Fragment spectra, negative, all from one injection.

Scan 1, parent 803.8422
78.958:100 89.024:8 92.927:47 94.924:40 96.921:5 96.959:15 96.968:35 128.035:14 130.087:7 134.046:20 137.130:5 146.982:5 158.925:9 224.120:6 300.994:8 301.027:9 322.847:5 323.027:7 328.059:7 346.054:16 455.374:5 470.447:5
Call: No annotation.

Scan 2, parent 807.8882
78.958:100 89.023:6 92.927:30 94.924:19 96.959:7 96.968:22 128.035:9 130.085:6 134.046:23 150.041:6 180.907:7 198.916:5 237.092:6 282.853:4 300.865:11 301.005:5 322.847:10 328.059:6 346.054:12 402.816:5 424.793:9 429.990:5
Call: Unassigned.

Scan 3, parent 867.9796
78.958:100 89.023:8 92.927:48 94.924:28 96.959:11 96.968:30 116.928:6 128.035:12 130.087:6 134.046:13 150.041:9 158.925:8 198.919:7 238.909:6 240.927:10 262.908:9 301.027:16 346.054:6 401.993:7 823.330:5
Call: Unassigned.

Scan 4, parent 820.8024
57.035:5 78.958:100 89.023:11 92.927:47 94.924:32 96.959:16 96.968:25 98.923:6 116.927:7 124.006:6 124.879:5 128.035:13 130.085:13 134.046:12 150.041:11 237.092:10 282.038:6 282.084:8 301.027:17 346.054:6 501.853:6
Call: Unassigned.

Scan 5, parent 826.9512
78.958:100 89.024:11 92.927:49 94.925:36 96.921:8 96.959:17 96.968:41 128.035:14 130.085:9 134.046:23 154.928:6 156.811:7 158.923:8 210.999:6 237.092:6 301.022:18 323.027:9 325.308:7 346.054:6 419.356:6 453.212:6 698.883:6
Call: Unknown.

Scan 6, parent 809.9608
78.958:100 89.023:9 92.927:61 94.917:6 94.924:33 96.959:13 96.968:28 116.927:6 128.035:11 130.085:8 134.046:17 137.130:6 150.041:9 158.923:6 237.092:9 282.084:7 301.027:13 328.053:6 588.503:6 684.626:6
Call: No annotation.

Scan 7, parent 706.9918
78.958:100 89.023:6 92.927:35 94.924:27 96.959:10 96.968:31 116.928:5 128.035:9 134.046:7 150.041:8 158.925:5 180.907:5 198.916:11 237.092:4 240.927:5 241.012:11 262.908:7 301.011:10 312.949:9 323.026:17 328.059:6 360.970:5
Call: No confident match or formula.

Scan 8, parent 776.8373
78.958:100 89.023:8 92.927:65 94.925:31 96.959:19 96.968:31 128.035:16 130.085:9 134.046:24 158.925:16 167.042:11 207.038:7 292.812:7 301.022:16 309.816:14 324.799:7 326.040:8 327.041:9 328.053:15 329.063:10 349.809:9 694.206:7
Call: Not annotated.

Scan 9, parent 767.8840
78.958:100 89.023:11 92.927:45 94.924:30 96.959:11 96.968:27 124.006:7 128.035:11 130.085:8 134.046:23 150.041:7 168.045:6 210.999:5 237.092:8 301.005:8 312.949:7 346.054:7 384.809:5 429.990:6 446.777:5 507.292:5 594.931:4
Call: No confident match or formula.

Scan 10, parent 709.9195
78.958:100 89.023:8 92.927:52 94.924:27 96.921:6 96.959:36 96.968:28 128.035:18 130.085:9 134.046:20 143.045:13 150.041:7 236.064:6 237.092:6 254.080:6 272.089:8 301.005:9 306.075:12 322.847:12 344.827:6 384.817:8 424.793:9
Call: Unassigned.

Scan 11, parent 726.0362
78.958:100[O3P-] 89.023:5[C3H5O3-] 92.927:45 94.924:25 96.959:6[HO4S-] 96.968:28[H2O4P-] 128.035:10[C5H6NO3-] 134.046:11 150.039:5[C4H8NO5-] 158.923:9 198.916:13 216.929:5 240.927:18 282.038:11 300.949:5 301.005:6 301.039:5 312.949:7 322.847:5 402.001:10 444.002:6 628.064:5
Call: Best ion formula, uncertain: C18H26N5O20P2S-.

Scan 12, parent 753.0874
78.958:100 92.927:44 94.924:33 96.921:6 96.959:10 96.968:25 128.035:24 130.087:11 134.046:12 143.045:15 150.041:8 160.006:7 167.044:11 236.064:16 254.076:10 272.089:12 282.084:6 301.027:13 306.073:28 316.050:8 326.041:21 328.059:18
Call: No annotation.

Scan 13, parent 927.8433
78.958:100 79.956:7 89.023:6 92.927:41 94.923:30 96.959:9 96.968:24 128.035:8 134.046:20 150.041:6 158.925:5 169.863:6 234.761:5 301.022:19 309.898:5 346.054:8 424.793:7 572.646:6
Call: Unassigned.

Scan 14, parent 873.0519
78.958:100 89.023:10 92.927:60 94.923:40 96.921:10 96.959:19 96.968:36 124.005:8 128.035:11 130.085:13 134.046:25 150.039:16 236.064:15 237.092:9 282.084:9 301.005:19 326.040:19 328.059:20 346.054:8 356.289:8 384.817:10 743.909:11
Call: No confident match or formula.

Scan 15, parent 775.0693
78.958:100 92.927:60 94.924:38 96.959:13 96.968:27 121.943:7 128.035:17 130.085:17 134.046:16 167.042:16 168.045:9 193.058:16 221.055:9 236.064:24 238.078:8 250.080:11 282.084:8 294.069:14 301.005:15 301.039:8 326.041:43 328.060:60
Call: No annotation.

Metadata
Species named by the depositors: Rattus norvegicus
Acquired on: Thermo Q Exactive HF-X Orbitrap
Method: negative ion mode, reversed phase HSS T3
Sample metadata: chromatography: Reversed phase; ACQUITY UPLC HSS T3 (100 x 2.1mm,1.8um); material: Rat H9C2 cell line
Study: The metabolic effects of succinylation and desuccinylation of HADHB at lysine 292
